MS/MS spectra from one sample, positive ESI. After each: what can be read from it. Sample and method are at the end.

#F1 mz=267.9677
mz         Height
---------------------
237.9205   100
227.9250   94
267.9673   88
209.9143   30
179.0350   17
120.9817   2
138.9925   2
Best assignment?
Likely inorganic or metal-containing ion. RT = 0.5 min

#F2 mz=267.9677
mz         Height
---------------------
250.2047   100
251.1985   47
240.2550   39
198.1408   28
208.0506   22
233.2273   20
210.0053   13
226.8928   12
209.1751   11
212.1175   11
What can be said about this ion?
Likely inorganic or metal-containing ion. A better scan would help confirm this. RT = 0.5 min

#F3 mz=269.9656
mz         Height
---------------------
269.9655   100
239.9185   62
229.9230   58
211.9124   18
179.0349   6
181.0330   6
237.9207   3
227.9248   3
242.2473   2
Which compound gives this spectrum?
Likely inorganic or metal-containing ion. RT = 0.5 min

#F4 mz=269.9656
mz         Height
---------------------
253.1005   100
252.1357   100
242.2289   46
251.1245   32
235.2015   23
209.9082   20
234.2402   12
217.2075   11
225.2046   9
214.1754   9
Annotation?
Likely inorganic or metal-containing ion. A better scan would help confirm this. RT = 0.5 min

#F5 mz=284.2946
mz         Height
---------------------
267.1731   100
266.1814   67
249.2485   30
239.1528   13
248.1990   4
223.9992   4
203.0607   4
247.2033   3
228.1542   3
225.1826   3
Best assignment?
Tentative composition C18H38NO+. Some main peaks are unassigned, so the spectrum may be mixed. RT = 0.6 min

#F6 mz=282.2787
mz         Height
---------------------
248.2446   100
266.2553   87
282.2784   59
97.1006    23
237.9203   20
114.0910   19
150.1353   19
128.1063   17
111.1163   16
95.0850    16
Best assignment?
The ion is C18H36NO+. Some main peaks are unassigned, so the spectrum may be mixed. RT = 0.6 min

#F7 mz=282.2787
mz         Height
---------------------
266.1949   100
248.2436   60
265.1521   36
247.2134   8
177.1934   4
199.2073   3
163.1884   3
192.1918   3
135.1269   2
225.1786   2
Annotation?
Tentative composition C18H36NO+. A better scan would help confirm this. Some main peaks are unassigned, so the spectrum may be mixed. RT = 0.6 min

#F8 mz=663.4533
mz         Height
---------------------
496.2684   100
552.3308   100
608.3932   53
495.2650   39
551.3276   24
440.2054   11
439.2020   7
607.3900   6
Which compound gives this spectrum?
The ion is C42H64O4P+. RT = 0.6 min

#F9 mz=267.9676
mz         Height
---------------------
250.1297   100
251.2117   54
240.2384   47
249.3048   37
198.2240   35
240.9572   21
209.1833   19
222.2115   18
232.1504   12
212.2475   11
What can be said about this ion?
Likely inorganic or metal-containing ion. A better scan would help confirm this. RT = 0.7 min

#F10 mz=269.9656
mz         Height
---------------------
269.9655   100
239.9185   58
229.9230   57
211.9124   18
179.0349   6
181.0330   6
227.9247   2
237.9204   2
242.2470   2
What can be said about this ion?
Likely inorganic or metal-containing ion. RT = 0.7 min

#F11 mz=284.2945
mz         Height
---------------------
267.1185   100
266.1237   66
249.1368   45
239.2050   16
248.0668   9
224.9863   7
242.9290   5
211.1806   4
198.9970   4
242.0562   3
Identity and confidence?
Tentative composition C18H38NO+. Some main peaks are unassigned, so the spectrum may be mixed. RT = 0.8 min

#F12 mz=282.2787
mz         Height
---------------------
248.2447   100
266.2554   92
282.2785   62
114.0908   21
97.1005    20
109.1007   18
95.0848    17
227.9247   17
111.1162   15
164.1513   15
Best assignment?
The ion is C18H36NO+. Some main peaks are unassigned, so the spectrum may be mixed. RT = 0.8 min

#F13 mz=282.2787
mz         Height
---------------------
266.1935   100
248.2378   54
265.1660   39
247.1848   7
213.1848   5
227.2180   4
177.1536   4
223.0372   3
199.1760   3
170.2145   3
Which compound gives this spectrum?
Tentative composition C18H36NO+. Some main peaks are unassigned, so the spectrum may be mixed. RT = 0.8 min

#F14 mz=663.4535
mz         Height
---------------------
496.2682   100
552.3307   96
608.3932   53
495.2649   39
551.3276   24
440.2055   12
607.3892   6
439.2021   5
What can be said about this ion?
The ion is C42H64O4P+. Some main peaks are unassigned, so the spectrum may be mixed. RT = 0.8 min

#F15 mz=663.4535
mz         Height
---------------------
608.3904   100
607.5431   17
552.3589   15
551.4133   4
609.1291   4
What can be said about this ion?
The ion is C42H64O4P+. A better scan would help confirm this. Some main peaks are unassigned, so the spectrum may be mixed. RT = 0.9 min

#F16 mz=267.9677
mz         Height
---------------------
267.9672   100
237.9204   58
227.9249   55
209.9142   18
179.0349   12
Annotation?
Likely inorganic or metal-containing ion. RT = 0.9 min

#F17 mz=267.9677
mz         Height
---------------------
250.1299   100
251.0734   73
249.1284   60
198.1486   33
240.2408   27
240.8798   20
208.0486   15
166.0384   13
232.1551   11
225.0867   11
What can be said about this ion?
Likely inorganic or metal-containing ion. A better scan would help confirm this. RT = 0.9 min

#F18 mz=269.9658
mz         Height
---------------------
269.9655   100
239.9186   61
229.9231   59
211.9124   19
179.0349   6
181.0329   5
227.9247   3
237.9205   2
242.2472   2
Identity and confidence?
Likely inorganic or metal-containing ion. RT = 0.9 min

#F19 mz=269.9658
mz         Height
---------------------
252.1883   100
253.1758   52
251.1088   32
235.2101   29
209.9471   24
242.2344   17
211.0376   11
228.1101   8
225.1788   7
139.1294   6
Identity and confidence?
Likely inorganic or metal-containing ion. A better scan would help confirm this. RT = 0.9 min

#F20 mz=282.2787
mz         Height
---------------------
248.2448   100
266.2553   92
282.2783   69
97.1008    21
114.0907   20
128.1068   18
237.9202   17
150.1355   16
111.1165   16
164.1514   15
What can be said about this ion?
The ion is C18H36NO+. Some main peaks are unassigned, so the spectrum may be mixed. RT = 1.0 min

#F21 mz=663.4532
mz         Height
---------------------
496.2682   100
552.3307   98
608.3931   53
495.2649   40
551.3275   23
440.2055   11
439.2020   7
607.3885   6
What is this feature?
The ion is C42H64O4P+. Some main peaks are unassigned, so the spectrum may be mixed. RT = 1.1 min

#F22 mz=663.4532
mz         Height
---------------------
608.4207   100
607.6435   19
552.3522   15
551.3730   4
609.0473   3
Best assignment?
The ion is C42H64O4P+. A better scan would help confirm this. RT = 1.1 min

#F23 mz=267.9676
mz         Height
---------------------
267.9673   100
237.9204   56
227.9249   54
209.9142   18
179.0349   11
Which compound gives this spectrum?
Likely inorganic or metal-containing ion. RT = 1.1 min

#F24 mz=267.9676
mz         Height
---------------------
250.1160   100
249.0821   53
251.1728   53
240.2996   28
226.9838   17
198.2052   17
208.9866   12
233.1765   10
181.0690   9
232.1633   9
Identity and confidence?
Likely inorganic or metal-containing ion. A better scan would help confirm this. RT = 1.1 min

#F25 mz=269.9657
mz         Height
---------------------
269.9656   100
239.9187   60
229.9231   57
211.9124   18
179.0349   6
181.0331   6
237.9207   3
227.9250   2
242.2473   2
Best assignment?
Likely inorganic or metal-containing ion. RT = 1.1 min

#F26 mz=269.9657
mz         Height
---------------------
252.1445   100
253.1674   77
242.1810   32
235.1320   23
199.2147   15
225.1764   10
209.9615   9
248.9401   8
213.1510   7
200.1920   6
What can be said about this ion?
Likely inorganic or metal-containing ion. A better scan would help confirm this. RT = 1.1 min

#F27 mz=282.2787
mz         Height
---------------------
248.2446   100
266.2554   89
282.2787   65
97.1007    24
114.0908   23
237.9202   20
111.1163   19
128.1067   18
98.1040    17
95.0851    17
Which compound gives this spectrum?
The ion is C18H36NO+. Some main peaks are unassigned, so the spectrum may be mixed. RT = 1.2 min

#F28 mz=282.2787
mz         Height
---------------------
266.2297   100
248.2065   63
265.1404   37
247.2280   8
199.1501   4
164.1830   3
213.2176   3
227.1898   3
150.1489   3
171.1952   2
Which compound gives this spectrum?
Tentative composition C18H36NO+. Some main peaks are unassigned, so the spectrum may be mixed. RT = 1.2 min

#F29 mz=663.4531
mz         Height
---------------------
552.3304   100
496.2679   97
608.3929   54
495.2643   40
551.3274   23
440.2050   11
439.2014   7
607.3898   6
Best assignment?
The ion is C42H64O4P+. Some main peaks are unassigned, so the spectrum may be mixed. RT = 1.3 min

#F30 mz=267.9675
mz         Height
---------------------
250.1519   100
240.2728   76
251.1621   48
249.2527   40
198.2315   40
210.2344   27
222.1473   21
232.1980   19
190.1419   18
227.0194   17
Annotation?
Likely inorganic or metal-containing ion. A better scan would help confirm this. RT = 1.3 min

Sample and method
Source given for the study: soil microbial community
MS platform: LTQ Orbitrap Velos Pro
Study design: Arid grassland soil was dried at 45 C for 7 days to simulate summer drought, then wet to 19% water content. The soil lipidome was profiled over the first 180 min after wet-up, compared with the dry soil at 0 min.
Material: arid grassland soil
Method: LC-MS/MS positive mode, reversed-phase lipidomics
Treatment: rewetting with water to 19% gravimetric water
Time: 30 min after wet-up
Study: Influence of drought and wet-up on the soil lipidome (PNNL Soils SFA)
